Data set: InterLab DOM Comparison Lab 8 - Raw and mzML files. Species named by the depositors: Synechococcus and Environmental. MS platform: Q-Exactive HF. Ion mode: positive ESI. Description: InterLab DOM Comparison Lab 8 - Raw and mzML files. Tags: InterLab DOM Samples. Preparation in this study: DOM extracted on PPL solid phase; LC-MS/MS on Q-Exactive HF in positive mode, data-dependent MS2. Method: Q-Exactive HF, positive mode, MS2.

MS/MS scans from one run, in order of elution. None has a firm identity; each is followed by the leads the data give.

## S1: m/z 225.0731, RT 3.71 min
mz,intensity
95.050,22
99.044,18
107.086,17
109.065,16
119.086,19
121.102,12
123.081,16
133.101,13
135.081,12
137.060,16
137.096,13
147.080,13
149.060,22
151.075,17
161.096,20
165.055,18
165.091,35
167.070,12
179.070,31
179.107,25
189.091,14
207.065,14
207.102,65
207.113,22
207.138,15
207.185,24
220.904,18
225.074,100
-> Ion formula probably C9H14NaO5+.

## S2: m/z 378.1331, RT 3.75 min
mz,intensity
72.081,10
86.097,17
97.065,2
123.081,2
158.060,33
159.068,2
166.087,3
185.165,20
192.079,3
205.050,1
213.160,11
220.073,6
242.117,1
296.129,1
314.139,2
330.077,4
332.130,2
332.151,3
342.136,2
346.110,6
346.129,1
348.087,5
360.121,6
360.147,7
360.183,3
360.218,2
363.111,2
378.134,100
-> Ion C22H20NO5+, likely [M+H]+ of C22H19NO5; structure open.

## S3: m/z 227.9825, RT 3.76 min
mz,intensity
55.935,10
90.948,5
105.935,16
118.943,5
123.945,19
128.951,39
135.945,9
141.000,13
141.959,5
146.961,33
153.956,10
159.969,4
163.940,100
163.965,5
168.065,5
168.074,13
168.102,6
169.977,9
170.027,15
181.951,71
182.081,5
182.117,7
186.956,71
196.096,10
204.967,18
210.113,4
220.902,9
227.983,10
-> Reads as inorganic or metal-containing ion. Estimated probability 0.80.

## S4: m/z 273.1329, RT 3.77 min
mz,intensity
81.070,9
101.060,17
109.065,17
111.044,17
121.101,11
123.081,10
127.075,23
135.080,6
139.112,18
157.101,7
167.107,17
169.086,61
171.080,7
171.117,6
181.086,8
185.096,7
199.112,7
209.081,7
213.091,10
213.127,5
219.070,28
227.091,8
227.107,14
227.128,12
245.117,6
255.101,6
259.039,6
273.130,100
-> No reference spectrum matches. No confident formula. Precursor loses CH2O2 to 227.128, C2H6O to 227.091, C6H10O4 to 127.075. Fragments with one fitting formula: 139.112 C9H15O+, 135.080 C9H11O+, 127.075 C7H11O2+, 123.081 C8H11O+, 121.101 C9H13+, 111.044 C6H7O2+, 109.065 C7H9O+, 101.060 C5H9O2+.

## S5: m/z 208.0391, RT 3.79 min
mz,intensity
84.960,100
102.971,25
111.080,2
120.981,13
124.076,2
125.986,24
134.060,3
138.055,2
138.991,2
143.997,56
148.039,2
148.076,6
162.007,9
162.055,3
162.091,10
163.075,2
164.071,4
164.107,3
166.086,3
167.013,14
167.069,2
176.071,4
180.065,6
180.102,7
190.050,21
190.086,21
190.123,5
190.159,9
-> Reads as inorganic or metal-containing ion. Estimated probability 0.80.

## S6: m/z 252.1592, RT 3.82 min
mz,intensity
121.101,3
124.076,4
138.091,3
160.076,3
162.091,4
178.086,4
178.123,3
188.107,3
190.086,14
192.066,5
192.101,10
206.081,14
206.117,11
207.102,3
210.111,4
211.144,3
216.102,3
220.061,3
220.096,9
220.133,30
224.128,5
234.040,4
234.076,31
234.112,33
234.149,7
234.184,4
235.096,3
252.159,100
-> Ion formula probably C14H22NO3+.

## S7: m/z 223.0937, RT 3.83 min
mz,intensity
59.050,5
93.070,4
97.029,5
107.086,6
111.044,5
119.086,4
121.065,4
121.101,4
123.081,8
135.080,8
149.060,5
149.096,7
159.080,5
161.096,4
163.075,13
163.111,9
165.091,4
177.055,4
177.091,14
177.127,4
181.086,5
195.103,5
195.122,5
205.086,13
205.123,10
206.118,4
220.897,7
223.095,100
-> Ion formula probably C10H16NaO4+.

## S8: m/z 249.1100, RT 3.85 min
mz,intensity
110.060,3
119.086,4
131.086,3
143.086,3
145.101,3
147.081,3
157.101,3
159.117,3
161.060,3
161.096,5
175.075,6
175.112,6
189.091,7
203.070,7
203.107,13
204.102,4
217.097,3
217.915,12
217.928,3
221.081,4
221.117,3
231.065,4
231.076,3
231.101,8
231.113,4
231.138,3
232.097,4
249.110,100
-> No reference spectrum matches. No confident formula. Fragments with one fitting formula: 119.086 C9H11+, 110.060 C6H8NO+.

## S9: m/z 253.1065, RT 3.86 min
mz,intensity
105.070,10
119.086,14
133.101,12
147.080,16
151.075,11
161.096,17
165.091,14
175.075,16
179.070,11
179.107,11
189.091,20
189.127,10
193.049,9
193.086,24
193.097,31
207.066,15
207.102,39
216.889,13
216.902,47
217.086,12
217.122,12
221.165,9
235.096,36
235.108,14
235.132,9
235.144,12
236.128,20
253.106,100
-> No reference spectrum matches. No confident formula. Precursor loses H2O to 235.096, CH2O2 to 207.102, C2H4O2 to 193.086, CH2O2 + H2O to 189.091. Fragments with one fitting formula: 161.096 C11H13O+, 147.080 C10H11O+, 133.101 C10H13+, 119.086 C9H11+, 105.070 C8H9+.

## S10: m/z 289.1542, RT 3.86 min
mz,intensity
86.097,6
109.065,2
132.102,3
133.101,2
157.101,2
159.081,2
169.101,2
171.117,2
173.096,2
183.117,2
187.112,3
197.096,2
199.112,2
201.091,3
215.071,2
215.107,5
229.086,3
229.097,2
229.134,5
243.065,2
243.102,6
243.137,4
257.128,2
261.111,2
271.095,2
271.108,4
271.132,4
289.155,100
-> Probably not a sample metabolite as such: calcium adduct ion, CaC10H25N4O3+. Estimated probability 0.54.

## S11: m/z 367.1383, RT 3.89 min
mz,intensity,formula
185.096,12,C13H13O+
189.091,16,C12H13O2+
201.091,20,C13H13O2+
215.009,100,
215.106,21,C14H15O2+
229.085,19,C14H13O3+
229.123,14,C15H17O2+
231.101,15,C14H15O3+
243.101,20,
245.118,12,C15H17O3+
247.096,13,C14H15O4+
257.117,24,C16H17O3+
259.133,15,C16H19O3+
271.097,13,C16H15O4+ (C2H8O4 lost)
275.127,17,
285.111,22,
289.104,18,
301.693,14,
303.085,20,
303.120,32,
321.097,16,C16H17O7+ (C2H6O lost)
321.133,20,C17H21O6+ (CH2O2 lost)
331.116,38,
335.125,27,
349.090,16,
349.103,14,
349.129,45,C18H21O7+ (H2O lost)
349.140,34,
-> Ion C18H23O8+, likely [M+H]+ of C18H22O8; structure open. Estimated probability 0.95.

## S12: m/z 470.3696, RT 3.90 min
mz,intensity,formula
96.887,5,
114.092,10,C6H12NO+
209.165,13,C12H21N2O+
229.171,5,C15H21N2+
268.703,6,
294.864,5,
301.691,18,
322.249,18,C18H32N3O2+
407.919,5,
435.165,7,
435.332,47,C24H43N4O3+ (H2O + NH3 lost)
452.153,7,
453.343,100,C24H45N4O4+ (NH3 lost)
-> [M+NH4]+ of C24H44N4O4; best candidate, uncertain: O=C1CCCCCNC(=O)CCCCCNC(=O)CCCCCNC(=O)CCCCCN1. Estimated probability 0.59.
Ranked candidates for C24H44N4O4 [M+NH4]+: O=C1CCCCCNC(=O)CCCCCNC(=O)CCCCCNC(=O)CCCCCN1 (59%); something else (41%)

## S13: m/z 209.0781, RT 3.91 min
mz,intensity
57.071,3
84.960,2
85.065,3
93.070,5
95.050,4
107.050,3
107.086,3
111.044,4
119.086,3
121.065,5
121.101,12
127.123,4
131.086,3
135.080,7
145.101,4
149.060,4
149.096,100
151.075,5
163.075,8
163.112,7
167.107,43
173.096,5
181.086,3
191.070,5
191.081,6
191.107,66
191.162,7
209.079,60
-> Ion formula probably C9H14NaO4+.

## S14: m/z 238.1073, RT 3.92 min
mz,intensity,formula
59.050,13,C3H7O+
60.053,5,
103.076,19,C5H11O2+
104.079,19,
121.101,2,C9H13+
124.076,9,C7H10NO+
136.076,4,C8H10NO+
148.076,3,C9H10NO+ (C3H6O3 lost)
150.091,3,C9H12NO+ (C3H4O3 lost)
154.086,5,C8H12NO2+ (C4H4O2 lost)
164.070,7,C9H10NO2+ (C3H6O2 lost)
164.107,3,C10H14NO+ (C2H2O3 lost)
176.107,2,C11H14NO+ (CH2O3 lost)
178.050,3,C9H8NO3+ (C3H8O lost)
178.086,17,C10H12NO2+ (C2H4O2 lost)
178.095,3,
192.065,4,C10H10NO3+ (C2H6O lost)
192.102,11,C11H14NO2+ (CH2O2 lost)
192.138,4,
196.133,3,
206.045,2,
206.081,10,C11H12NO3+ (CH4O lost)
206.118,3,
210.112,2,C11H16NO3+ (CO lost)
220.060,6,
220.096,18,C12H14NO3+ (H2O lost)
220.133,15,
238.107,100,precursor
-> Ion C12H16NO4+, likely [M+H]+ of C12H15NO4; structure open. Estimated probability 0.83.

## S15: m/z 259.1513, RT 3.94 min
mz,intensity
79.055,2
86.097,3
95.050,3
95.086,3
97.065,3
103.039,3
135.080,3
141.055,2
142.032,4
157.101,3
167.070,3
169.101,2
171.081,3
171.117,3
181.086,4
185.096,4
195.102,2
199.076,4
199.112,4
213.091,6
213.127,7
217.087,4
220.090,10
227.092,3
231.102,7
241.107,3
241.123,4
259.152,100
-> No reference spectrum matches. No confident formula. Fragments with one fitting formula: 171.117 C13H15+, 169.101 C13H13+, 157.101 C12H13+, 95.086 C7H11+.

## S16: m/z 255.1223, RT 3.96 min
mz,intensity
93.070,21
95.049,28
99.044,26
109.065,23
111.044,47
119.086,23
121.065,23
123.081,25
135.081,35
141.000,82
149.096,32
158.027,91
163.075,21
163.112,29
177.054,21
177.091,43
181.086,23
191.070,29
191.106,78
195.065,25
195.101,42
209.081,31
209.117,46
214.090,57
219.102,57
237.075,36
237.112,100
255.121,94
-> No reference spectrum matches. No confident formula. Precursor loses H2O to 237.112, 2 H2O to 219.102, CH2O2 to 209.117, CH2O2 + H2O to 191.106. Fragments with one fitting formula: 163.112 C11H15O+, 149.096 C10H13O+, 135.081 C9H11O+, 123.081 C8H11O+, 121.065 C8H9O+, 119.086 C9H11+, 111.044 C6H7O2+, 109.065 C7H9O+, 99.044 C5H7O2+, 95.049 C6H7O+, 93.070 C7H9+.

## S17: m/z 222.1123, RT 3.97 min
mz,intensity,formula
133.065,1,C9H9O+ (C3H7NO2 lost)
133.101,1,C10H13+ (C2H3NO3 lost)
134.060,1,C8H8NO+ (C4H8O2 lost)
136.076,2,C8H10NO+ (C4H6O2 lost)
148.039,3,C8H6NO2+ (C4H10O lost)
148.076,1,C9H10NO+ (C3H6O2 lost)
149.096,1,C10H13O+ (C2H3NO2 lost)
150.091,1,C9H12NO+ (C3H4O2 lost)
162.055,5,C9H8NO2+ (C3H8O lost)
162.091,3,C10H12NO+ (C2H4O2 lost)
164.071,2,C9H10NO2+ (C3H6O lost)
176.071,5,C10H10NO2+ (C2H6O lost)
176.107,7,C11H14NO+ (CH2O2 lost)
177.091,3,C11H13O2+ (CH3NO lost)
178.086,5,C10H12NO2+ (C2H4O lost)
180.102,2,C10H14NO2+ (C2H2O lost)
181.097,1,
190.049,2,
190.086,1,C11H12NO2+ (CH4O lost)
194.081,3,C10H12NO3+ (C2H4 lost)
194.117,6,C11H16NO2+ (CO lost)
204.065,8,
204.102,13,C12H14NO2+ (H2O lost)
204.138,3,
205.086,3,C12H13O3+ (NH3 lost)
217.745,7,
217.758,4,
222.112,100,precursor
-> Ion C12H16NO3+, likely [M+H]+ of C12H15NO3; structure open. Estimated probability 0.84.

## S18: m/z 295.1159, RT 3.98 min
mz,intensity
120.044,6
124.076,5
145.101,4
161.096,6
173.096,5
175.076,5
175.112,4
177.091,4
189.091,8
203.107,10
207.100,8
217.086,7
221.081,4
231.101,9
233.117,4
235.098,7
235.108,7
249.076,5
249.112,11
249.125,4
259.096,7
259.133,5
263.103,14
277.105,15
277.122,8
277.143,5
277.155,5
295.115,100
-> Ion formula probably C13H20NaO6+.

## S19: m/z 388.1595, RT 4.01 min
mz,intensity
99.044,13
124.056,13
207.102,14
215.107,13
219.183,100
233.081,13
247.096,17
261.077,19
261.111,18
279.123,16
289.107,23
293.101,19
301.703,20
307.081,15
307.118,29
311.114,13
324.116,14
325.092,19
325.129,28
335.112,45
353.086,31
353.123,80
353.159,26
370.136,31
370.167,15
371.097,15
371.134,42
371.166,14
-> Ion C17H26NO9+, likely [M+NH4]+ of C17H22O9; structure open.
